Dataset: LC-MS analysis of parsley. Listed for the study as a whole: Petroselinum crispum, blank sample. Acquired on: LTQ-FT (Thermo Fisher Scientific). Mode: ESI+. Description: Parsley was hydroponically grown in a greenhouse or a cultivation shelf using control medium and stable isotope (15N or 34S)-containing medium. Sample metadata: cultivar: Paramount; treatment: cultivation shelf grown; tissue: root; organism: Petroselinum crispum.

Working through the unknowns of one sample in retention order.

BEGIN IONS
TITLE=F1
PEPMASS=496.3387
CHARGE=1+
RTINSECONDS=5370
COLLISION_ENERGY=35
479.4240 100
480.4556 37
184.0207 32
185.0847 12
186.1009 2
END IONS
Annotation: Tentative composition C24H51NO7P+. A better scan would help confirm this. Some main peaks are unassigned, so the spectrum may be mixed.

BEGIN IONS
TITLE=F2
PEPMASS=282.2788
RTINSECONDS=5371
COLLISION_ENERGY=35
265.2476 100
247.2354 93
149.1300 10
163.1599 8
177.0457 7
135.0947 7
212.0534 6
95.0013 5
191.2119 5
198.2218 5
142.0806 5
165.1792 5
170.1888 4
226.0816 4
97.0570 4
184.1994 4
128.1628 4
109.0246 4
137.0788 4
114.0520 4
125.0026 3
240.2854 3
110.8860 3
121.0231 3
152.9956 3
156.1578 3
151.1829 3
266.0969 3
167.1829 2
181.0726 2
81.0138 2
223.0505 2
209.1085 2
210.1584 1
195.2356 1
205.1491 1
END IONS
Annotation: The ion is C18H36NO+. Some main peaks are unassigned, so the spectrum may be mixed.

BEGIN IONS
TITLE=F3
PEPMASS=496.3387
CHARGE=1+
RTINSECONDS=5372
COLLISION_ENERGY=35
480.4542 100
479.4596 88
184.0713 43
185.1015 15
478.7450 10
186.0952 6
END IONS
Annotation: Tentative composition C24H51NO7P+. A better scan would help confirm this. Some main peaks are unassigned, so the spectrum may be mixed.

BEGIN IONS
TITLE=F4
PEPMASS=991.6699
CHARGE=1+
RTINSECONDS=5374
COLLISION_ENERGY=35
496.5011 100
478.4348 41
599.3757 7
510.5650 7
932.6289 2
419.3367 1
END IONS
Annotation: Tentatively the lipid LPC 16:0 (C24H50NO7P, [2M+H]+). Another ion of the same compound would help confirm this. (p = 0.59)

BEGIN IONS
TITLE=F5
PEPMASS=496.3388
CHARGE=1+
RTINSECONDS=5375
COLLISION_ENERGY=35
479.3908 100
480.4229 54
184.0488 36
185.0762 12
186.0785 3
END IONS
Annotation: Tentative composition C24H51NO7P+. A better scan would help confirm this. Some main peaks are unassigned, so the spectrum may be mixed.

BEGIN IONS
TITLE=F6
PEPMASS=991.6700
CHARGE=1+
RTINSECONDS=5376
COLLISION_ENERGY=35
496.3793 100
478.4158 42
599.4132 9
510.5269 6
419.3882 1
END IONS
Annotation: Tentatively the lipid LPC 16:0 (C24H50NO7P, [2M+H]+). Another ion of the same compound would help confirm this. (p = 0.59).
Assigned peaks: 496.3793 C32H50NO3+; 510.5269 C33H68NO2+; 599.4132 C28H59N2O11+

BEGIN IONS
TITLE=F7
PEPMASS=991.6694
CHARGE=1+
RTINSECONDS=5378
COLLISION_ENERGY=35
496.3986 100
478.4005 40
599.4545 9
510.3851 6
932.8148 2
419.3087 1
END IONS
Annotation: Tentatively the lipid LPC 16:0 (C24H50NO7P, [2M+H]+). Another ion of the same compound would help confirm this. (p = 0.60).
Assigned peaks: 478.4005 C26H57NO4P+; 496.3986 C29H54NO5+

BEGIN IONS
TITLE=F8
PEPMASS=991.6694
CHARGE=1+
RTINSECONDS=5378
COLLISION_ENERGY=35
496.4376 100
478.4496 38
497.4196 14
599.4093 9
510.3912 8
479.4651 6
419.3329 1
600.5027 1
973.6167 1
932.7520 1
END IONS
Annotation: Tentatively the lipid LPC 16:0 (C24H50NO7P, [2M+H]+). Another ion of the same compound would help confirm this. (p = 0.59).
Assigned peaks: 496.4376 C30H58NO4+; 497.4196 C30H57O5+; 510.3912 C26H57NO6P+; 599.4093 C28H59N2O11+

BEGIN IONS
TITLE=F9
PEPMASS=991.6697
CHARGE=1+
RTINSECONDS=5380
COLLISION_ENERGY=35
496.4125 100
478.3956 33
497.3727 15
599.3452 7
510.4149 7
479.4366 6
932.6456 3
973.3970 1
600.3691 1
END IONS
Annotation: Tentatively the lipid LPC 16:0 (C24H50NO7P, [2M+H]+). Another ion of the same compound would help confirm this. (p = 0.59).
Assigned peaks: 496.4125 C26H59NO5P+; 510.4149 C30H56NO5+

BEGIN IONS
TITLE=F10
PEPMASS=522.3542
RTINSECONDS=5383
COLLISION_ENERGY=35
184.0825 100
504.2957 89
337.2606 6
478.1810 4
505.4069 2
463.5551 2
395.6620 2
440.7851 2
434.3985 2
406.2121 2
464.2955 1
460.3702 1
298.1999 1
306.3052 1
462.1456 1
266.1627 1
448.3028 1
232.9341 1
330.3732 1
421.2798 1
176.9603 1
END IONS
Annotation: Tentative composition C26H53NO7P+.

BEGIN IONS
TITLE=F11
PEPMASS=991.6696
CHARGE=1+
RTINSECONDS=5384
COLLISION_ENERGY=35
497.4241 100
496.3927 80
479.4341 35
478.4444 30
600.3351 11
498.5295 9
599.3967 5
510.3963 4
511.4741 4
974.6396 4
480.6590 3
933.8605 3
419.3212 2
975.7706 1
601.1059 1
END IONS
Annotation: Tentative composition C48H101N2O14P2+. Another ion of the same compound would help confirm this. (p = 0.62).
Assigned peaks: 599.3967 C28H61N2O7P2+

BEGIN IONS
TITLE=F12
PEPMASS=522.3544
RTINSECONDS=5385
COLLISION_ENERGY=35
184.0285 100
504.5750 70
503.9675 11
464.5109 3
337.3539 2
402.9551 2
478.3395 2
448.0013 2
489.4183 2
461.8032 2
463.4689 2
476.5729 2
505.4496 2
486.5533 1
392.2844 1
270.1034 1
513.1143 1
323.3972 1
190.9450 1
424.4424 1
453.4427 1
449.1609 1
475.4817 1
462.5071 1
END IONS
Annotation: Tentative composition C26H53NO7P+. A better scan would help confirm this. (p = 0.73).
Assigned peaks: 184.0285 C8H9O3P+•

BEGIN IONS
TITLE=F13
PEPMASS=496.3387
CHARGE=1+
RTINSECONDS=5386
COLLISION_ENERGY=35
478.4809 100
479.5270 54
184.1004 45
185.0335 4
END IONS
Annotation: Tentative composition C24H51NO7P+. A better scan would help confirm this. Some main peaks are unassigned, so the spectrum may be mixed.

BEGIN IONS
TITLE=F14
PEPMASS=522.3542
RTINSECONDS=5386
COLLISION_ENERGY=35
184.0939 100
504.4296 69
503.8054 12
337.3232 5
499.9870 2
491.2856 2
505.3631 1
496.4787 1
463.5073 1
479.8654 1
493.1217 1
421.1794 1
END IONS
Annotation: Tentative composition C26H53NO7P+. A better scan would help confirm this.

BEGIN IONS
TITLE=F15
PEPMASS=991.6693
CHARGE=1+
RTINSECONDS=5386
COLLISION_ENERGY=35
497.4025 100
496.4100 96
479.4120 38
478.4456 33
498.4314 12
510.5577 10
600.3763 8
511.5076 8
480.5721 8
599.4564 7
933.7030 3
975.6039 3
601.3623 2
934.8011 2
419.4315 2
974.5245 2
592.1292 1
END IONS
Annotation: Tentative composition C48H101N2O14P2+. Another ion of the same compound would help confirm this. (p = 0.61).
Assigned peaks: 498.4314 C33H56NO2+; 511.5076 C33H67O3+; 599.4564 C31H69O6P2+; 600.3763 C28H60NO8P2+

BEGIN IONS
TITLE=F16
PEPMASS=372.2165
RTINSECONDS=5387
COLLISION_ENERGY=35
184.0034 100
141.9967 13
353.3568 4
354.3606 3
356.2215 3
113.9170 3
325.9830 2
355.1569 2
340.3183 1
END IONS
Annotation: Tentative composition C22H30NO4+. (p = 0.63).
Candidates for C22H26O4 [M+NH4]+, with the chance of each: Seratrodast, CC1=C(C)C(=O)C(C(CCCCCC(=O)O)c2ccccc2)=C(C)C1=O, p=25%; not listed, p=75%
